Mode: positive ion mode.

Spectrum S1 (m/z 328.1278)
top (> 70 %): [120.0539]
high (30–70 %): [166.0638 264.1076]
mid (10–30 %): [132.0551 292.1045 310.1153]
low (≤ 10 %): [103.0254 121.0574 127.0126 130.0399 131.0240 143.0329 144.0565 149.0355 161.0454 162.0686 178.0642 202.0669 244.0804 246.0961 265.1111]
Mass differences fit H2O to 310.1153. By mass alone: 132.0551 C7H6N3+. No formula scored well. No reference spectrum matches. Eluted at 0.5 min.

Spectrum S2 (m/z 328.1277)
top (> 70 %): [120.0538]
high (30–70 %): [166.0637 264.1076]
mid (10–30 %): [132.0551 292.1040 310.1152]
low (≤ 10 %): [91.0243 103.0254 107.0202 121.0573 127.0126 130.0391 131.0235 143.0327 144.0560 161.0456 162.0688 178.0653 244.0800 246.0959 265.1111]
Mass differences fit H2O to 310.1152. By mass alone: 132.0551 C7H6N3+. No formula scored well. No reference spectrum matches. Eluted at 0.5 min.

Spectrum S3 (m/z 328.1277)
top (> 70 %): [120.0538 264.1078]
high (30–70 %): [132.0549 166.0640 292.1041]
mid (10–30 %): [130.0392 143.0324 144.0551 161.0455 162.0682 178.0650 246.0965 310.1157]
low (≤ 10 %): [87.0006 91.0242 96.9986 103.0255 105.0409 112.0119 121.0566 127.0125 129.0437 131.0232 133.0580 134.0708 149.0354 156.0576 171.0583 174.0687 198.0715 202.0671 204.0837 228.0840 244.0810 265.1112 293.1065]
Mass differences fit H2O to 310.1157. By mass alone: 144.0551 C8H6N3+, 132.0549 C7H6N3+, 130.0392 C7H4N3+. No formula scored well. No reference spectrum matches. Eluted at 0.6 min.

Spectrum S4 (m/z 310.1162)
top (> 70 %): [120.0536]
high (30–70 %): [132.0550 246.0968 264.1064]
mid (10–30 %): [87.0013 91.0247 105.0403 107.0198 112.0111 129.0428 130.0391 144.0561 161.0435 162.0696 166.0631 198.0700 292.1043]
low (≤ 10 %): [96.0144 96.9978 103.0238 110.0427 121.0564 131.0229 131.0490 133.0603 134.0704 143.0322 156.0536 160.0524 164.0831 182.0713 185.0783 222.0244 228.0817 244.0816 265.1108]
Mass differences fit H2O to 292.1043. By mass alone: 132.0550 C7H6N3+, 130.0391 C7H4N3+. No formula scored well. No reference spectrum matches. Eluted at 0.6 min.

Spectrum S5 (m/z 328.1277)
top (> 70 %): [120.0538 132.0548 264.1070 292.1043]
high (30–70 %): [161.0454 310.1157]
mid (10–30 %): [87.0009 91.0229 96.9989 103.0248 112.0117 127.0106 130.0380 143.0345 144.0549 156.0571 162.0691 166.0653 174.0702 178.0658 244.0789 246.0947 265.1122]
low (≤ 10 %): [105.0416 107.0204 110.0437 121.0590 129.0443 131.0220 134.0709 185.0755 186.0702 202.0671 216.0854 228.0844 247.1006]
Mass differences fit H2O to 310.1157. By mass alone: 144.0549 C8H6N3+, 134.0709 C7H8N3+, 132.0548 C7H6N3+, 129.0443 C8H5N2+. Tentative formulas, best first: C15H19N3NaO4+ (score 0.13, explains 74%). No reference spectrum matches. Eluted at 0.6 min.

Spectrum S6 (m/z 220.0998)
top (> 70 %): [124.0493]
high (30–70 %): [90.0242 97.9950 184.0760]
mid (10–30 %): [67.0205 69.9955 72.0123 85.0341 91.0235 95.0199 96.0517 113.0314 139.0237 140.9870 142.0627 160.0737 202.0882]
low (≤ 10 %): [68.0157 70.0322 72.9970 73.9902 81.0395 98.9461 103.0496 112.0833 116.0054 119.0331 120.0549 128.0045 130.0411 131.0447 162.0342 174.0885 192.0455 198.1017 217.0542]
Mass differences fit H2O to 202.0882. No formula scored well. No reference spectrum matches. Eluted at 0.7 min.

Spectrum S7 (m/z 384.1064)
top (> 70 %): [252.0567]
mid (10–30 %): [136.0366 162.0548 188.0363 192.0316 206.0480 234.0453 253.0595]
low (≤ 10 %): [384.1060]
Tentative formulas, best first: C16H22N3O4S2+ (score 0.17, explains 100%). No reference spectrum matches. Eluted at 0.7 min.

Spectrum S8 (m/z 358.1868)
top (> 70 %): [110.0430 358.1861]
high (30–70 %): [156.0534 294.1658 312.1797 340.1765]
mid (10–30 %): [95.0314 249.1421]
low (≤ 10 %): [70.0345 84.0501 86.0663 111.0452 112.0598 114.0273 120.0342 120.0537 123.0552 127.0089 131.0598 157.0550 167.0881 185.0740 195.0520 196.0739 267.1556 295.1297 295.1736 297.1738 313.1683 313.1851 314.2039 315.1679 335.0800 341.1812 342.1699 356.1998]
Best ion formula, uncertain: C17H28NO7+. The call may need more than this one scan. Eluted at 0.8 min.

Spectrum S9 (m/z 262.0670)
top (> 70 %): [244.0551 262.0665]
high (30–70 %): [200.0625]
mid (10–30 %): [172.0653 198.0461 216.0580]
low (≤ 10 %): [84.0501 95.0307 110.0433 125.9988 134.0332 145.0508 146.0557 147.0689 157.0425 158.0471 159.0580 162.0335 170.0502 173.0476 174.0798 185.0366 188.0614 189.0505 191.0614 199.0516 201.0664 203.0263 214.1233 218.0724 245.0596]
Mass differences fit H2O to 244.0551. Tentative formulas, best first: C10H17NO3PS+ (score 0.12, explains 43%). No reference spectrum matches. Eluted at 0.8 min.

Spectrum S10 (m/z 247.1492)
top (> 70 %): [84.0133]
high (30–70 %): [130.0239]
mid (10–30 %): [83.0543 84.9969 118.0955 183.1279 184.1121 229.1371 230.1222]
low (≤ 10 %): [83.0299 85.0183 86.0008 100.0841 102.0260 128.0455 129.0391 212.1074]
Mass differences fit NH3 to 230.1222, H2O to 229.1371. No formula scored well. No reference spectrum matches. Eluted at 0.9 min.

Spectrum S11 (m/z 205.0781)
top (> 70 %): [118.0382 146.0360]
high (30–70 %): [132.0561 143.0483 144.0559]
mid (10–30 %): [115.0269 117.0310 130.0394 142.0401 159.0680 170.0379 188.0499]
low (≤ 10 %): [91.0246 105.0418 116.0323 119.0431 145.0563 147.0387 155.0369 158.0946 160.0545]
Mass differences fit NH3 to 188.0499. No formula scored well. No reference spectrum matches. Eluted at 1.0 min.

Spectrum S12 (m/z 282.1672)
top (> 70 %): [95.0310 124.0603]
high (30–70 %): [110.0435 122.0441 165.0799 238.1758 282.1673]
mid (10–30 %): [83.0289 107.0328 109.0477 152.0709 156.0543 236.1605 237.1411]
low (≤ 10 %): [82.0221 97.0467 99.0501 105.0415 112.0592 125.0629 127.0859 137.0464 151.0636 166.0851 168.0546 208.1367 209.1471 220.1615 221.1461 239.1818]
Mass differences fit CO2 to 238.1758, CH2O2 to 236.1605. No formula scored well. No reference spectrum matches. Eluted at 1.6 min.

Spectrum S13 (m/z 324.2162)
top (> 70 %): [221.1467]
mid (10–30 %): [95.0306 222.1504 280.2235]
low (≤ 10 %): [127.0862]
Best ion formula, uncertain: C18H30NO4+. A better scan would help confirm this. Much of the strong signal is not assigned to this ion. Eluted at 2.3 min.

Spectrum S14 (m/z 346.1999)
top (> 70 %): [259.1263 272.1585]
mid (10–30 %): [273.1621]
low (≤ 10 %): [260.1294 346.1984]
Best ion formula, uncertain: C18H29NNaO4+. This ion alone may not settle the call. Much of the strong signal is not assigned to this ion. Eluted at 2.3 min.

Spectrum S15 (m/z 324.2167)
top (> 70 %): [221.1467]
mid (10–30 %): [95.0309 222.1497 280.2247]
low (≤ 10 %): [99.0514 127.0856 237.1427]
Best ion formula, uncertain: C18H30NO4+. A better scan would help confirm this. Much of the strong signal is not assigned to this ion. Eluted at 2.3 min.

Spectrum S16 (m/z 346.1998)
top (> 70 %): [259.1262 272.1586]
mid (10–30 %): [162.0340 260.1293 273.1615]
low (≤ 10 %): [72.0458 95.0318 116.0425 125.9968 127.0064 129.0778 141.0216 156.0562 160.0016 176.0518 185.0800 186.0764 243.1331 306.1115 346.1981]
Best ion formula, uncertain: C18H29NNaO4+. This ion alone may not settle the call. Much of the strong signal is not assigned to this ion. Eluted at 2.4 min.

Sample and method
Organism: Lepiota clypeolaria
Instrument: impact HD
This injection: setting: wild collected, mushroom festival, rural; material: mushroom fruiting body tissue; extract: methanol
Data set: Mount Pisgah Mushrooms 2019 Samples
Keywords: Mushrooms, Mount Pisgah
